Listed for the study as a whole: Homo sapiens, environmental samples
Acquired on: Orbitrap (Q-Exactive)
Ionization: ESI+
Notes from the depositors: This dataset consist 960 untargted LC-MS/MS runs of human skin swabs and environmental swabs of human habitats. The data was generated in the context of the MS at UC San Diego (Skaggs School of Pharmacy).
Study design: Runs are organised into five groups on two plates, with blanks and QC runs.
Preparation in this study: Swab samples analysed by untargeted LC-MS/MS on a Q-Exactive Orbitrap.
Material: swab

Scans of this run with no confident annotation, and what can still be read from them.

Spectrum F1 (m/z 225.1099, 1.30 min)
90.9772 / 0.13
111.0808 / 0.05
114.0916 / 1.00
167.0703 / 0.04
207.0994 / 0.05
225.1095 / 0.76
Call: Tentative composition C10H18NaO4+. Some main peaks are unassigned, so the spectrum may be mixed.

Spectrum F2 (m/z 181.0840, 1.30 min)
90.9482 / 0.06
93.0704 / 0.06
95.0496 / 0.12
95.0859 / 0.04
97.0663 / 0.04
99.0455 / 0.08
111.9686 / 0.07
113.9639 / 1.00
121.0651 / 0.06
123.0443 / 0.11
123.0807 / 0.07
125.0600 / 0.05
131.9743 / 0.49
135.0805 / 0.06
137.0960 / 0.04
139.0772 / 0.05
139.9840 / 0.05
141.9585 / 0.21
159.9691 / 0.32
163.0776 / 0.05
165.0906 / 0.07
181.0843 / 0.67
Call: Tentative composition C8H14NaO3+. This ion alone may not settle the call. Some main peaks are unassigned, so the spectrum may be mixed.

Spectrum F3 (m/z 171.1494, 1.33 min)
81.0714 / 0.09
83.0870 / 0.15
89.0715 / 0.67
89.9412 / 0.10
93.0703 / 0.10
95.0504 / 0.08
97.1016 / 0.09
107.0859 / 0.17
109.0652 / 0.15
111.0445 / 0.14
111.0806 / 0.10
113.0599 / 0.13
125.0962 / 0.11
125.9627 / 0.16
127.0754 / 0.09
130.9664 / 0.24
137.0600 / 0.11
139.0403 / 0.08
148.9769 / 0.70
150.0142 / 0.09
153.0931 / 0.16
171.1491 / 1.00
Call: Tentative composition C9H19N2O+.

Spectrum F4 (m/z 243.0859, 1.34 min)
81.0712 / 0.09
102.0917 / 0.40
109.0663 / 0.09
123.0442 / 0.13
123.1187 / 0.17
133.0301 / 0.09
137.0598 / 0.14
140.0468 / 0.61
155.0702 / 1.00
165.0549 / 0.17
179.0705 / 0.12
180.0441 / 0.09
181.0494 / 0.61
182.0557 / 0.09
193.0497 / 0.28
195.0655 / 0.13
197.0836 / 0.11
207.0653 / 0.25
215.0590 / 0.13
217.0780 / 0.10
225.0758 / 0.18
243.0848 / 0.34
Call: [M+H]+ of C11H14O6; best candidate, uncertain: 2,3-dihydroxy-1-(4-hydroxy-3,5-dimethoxyphenyl)propan-1-one, COc1cc(C(=O)C(O)CO)cc(OC)c1O.
Peak formulas, by exact mass: 123.0442 C7H7O2+; 137.0598 C8H9O2+; 140.0468 C7H8O3+•; 155.0702 C8H11O3+ loss of C3H4O3; 165.0549 C9H9O3+ loss of C2H6O3; 179.0705 C10H11O3+ loss of CH2O2 + H2O; 181.0494 C9H9O4+ loss of C2H6O2; 193.0497 C10H9O4+ loss of CH6O2; 195.0655 C10H11O4+ loss of CH4O2; 207.0653 C11H11O4+ loss of 2 H2O; 225.0758 C11H13O5+ loss of H2O; 243.0848 precursor
Ranked candidates for C11H14O6 [M+H]+: 2,3-dihydroxy-1-(4-hydroxy-3,5-dimethoxyphenyl)propan-1-one, COc1cc(C(=O)C(O)CO)cc(OC)c1O 58%; methyl 2-hydroxy-2-(4-hydroxy-3,5-dimethoxyphenyl)acetate, COC(=O)C(O)c1cc(OC)c(O)c(OC)c1 4%; syringylglycerol, COc1cc(C(=O)OCCO)cc(OC)c1O 3%; not listed 35%

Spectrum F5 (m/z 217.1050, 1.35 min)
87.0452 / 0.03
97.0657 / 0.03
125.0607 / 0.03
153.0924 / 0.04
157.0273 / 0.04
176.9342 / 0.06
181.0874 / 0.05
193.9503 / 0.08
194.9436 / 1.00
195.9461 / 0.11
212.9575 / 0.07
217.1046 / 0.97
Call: Reads as inorganic or metal-containing ion.

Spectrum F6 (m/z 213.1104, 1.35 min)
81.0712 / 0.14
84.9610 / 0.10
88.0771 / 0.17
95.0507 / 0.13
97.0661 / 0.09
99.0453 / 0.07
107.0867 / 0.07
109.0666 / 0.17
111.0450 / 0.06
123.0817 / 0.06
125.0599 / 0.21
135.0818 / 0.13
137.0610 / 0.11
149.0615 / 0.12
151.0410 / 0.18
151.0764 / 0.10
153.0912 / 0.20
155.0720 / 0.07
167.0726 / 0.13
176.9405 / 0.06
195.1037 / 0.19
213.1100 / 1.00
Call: Tentative composition C9H18NaO4+. This spectrum alone may not be enough to confirm it.

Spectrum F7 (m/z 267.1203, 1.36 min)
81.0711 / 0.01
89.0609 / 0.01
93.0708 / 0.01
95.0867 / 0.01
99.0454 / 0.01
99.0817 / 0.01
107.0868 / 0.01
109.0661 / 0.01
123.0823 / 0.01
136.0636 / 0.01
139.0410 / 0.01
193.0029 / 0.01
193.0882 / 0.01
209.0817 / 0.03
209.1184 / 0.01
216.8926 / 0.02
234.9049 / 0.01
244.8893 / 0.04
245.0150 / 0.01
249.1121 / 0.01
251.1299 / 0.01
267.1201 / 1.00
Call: Tentative composition C12H20NaO5+. This scan alone may not settle the call.

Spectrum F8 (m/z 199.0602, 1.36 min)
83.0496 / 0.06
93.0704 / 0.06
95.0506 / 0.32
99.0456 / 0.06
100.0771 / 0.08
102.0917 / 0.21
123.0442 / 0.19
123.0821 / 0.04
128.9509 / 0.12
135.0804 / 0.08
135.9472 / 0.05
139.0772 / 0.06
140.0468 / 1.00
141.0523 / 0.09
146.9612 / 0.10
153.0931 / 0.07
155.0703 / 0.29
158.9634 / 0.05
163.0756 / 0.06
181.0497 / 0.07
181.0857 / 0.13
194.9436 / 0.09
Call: [M+H]+ of C9H10O5; a weak lead is Syringic acid, COc1cc(C(=O)O)cc(OC)c1O or something close to it. Likely class: Benzene and substituted derivatives. This scan alone may not settle the call.
Peak formulas, by exact mass: 83.0496 C5H7O+; 93.0704 C7H9+; 123.0442 C7H7O2+ loss of C2H4O3; 140.0468 C7H8O3+•; 155.0703 C8H11O3+ loss of CO2; 181.0497 C9H9O4+ loss of H2O
Ranked candidates for C9H10O5 [M+H]+: Syringic acid, COc1cc(C(=O)O)cc(OC)c1O 40%; 3-Hydroxy-4,5-dimethoxybenzoic acid, COc1cc(C(=O)O)cc(O)c1OC 10%; not listed 50%
